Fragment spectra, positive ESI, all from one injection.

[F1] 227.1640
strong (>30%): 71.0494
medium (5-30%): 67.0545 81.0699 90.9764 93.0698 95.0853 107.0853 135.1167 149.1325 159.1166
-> A weak lead: FA 12:2;O methyl ester, C13H22O3, [M+H]+. It comes off at 4.9 min.

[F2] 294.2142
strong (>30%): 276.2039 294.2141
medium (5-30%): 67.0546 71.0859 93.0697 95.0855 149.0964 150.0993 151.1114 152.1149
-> Neutral losses: H2O to 276.2039. Composition C18H29O3+; not identified further. What was isolated is the M+1 isotope of that ion. It comes off at 5.0 min.

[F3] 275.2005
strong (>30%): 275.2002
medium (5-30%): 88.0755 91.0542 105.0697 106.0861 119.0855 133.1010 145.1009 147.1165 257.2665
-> Small ions: 147.1165 C11H15+, 145.1009 C11H13+, 133.1010 C10H13+, 119.0855 C9H11+, 105.0697 C8H9+, 91.0542 C7H7+. No formula scored well. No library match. It comes off at 5.0 min.

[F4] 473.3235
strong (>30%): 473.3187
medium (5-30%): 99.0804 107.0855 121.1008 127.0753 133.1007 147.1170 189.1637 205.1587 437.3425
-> Small ions: 147.1170 C11H15+, 133.1007 C10H13+, 127.0753 C7H11O2+, 107.0855 C8H11+, 99.0804 C6H11O+. Tentative formulas, best first: C27H46NaO5+ 0.11. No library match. It comes off at 5.1 min.

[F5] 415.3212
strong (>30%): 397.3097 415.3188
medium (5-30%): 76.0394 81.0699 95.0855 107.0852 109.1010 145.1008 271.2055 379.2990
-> Neutral losses: H2O to 397.3097, 2 H2O to 379.2990. Peaks explained: 397.3097 C27H41O2+, 379.2990 C27H39O+. Tentative composition C27H43O3+. It comes off at 5.1 min.

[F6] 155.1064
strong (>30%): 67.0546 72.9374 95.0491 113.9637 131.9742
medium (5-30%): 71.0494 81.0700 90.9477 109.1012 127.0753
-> Neutral losses: C2H4 to 127.0753, CH2O2 to 109.1012. Ion C9H15O2+, likely [M+H]+ of C9H14O2; structure open. Much of the strong signal is not assigned to this ion. It comes off at 5.1 min.

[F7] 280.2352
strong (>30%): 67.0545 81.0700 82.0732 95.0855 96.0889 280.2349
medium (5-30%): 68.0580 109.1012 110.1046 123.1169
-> Composition C18H31O2+; not identified further. Likely class: Fatty Acyls. What was isolated is the M+1 isotope of that ion. It comes off at 5.2 min.

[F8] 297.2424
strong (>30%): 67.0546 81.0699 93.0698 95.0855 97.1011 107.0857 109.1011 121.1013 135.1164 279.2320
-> Neutral losses: H2O to 279.2320. Assigned ions: 279.2320 C18H31O2+, 95.0855 C7H11+, 81.0699 C6H9+, 67.0546 C5H7+. A weak lead: FA 18:1;O2, C18H34O4, [M+H-H2O]+. It comes off at 5.2 min.

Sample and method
Source given for the study: environmental samples
Instrument: Q Exactive
Study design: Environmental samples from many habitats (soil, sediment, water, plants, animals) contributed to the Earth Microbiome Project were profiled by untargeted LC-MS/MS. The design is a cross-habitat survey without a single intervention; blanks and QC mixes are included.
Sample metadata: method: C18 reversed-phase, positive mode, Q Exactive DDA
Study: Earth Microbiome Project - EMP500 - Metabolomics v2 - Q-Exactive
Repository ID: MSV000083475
